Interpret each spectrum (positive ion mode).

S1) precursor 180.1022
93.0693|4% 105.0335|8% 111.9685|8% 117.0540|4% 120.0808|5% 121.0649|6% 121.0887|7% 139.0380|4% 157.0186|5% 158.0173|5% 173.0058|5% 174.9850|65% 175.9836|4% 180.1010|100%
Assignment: Ion C10H14NO2+, likely [M+H]+ of C10H13NO2; structure open. Retention time: 57 s.

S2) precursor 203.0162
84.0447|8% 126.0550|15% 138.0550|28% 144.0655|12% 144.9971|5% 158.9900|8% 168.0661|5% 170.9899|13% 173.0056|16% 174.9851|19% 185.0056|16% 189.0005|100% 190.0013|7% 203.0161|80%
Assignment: Reads as calcium adduct ion (CaC5H11N2O2S+). A better scan would help confirm this. Retention time: 51 s.

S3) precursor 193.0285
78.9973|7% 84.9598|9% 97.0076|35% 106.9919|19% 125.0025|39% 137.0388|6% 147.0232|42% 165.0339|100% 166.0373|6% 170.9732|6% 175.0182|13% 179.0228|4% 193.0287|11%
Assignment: Precursor loses H2O to 175.0182, CO to 165.0339, CH2O2 to 147.0232. Ranked ion formulas (unconfirmed): C5H9N2O4S+ 0.32. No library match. Retention time: 51 s.

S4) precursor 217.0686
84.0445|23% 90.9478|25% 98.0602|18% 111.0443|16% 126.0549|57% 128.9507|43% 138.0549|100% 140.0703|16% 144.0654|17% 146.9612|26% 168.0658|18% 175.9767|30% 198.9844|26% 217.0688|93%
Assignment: Ion formula probably C7H14NaO6+. A better scan would help confirm this. Some main peaks are unassigned, so the spectrum may be mixed. Retention time: 52 s.

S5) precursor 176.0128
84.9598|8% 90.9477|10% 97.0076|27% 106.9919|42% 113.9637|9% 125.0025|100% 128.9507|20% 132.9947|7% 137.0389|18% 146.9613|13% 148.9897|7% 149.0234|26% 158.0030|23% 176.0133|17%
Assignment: Precursor loses H2O to 158.0030. Ranked ion formulas (unconfirmed): C4H6N3O3S+ 0.56. If right, neutral C4H5N3O3S, [M+H]+. Assuming C4H6N3O3S+: peaks explained: 158.0030 C4H4N3O2S+, 113.9637 C3NO2S+. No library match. Retention time: 50 s.

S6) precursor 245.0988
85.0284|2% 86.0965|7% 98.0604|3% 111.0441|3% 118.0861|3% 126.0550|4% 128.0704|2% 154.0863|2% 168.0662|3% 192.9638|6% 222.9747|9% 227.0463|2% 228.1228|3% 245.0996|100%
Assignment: No formula scored well. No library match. Retention time: 56 s.

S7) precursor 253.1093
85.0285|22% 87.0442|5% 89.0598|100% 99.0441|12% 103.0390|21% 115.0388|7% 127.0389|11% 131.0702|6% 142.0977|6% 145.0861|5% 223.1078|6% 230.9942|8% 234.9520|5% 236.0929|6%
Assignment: Low-mass fragments fit 103.0390 C4H7O3+, 89.0598 C4H9O2+. No formula scored well. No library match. Retention time: 56 s.

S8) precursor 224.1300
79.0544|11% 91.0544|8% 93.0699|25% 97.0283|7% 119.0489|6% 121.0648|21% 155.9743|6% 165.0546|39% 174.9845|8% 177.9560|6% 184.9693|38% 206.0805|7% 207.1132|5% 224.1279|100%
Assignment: Ion formula probably C12H18NO3+. Retention time: 54 s.
Peaks:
- 79.0544 C6H7+ loss of C6H11NO3
- 91.0544 C7H7+ loss of C5H11NO3
- 93.0699 C7H9+ loss of C5H9NO3
- 97.0283 C5H5O2+ loss of C7H13NO
- 119.0489 C8H7O+ loss of C4H11NO2
- 121.0648 C8H9O+ loss of C4H9NO2
- 165.0546 C9H9O3+ loss of C3H9N
- 224.1279 C12H18NO3+ precursor

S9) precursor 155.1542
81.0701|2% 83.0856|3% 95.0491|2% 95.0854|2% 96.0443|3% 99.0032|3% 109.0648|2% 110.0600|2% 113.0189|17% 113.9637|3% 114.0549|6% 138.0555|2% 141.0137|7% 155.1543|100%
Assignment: The ion is C9H19N2+. A better scan would help confirm this. Retention time: 51 s.

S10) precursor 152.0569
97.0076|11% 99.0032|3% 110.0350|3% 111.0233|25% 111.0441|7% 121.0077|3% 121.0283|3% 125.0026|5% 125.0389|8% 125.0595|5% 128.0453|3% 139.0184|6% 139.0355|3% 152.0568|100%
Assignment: Ion formula probably C5H6N5O+. Retention time: 51 s.

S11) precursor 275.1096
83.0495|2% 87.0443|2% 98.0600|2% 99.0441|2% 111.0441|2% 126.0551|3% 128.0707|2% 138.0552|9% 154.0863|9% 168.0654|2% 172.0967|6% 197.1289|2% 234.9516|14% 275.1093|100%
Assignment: Low-mass fragments fit 87.0443 C4H7O2+. No formula scored well. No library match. Retention time: 54 s.

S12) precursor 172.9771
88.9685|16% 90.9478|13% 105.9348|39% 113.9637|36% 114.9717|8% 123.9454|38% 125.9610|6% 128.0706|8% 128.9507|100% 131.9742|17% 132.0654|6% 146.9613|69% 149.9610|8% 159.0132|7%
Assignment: Likely inorganic or metal-containing ion. Retention time: 50 s.

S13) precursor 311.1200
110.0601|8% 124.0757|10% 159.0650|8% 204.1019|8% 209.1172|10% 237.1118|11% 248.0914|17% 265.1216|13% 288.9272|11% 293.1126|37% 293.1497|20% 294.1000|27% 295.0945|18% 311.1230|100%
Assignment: No formula scored well. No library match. Retention time: 55 s.

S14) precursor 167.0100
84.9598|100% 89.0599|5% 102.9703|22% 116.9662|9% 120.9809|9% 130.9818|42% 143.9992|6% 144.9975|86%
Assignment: Likely inorganic or metal-containing ion. Retention time: 55 s.

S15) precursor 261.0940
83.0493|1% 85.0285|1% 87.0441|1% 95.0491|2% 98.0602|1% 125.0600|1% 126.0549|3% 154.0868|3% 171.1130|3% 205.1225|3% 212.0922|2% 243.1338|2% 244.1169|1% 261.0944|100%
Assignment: Low-mass fragments fit 87.0441 C4H7O2+, 85.0285 C4H5O2+. No formula scored well. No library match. Retention time: 52 s.

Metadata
Source given for the study: environmental samples
MS platform: Q Exactive
Preparation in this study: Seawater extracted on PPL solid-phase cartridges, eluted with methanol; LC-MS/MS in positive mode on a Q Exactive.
Material: seawater dissolved organic matter
Extract: PPL solid-phase extraction
Method: positive mode
Title: Marine DOM Hawaii K-Bay Survey
Keywords: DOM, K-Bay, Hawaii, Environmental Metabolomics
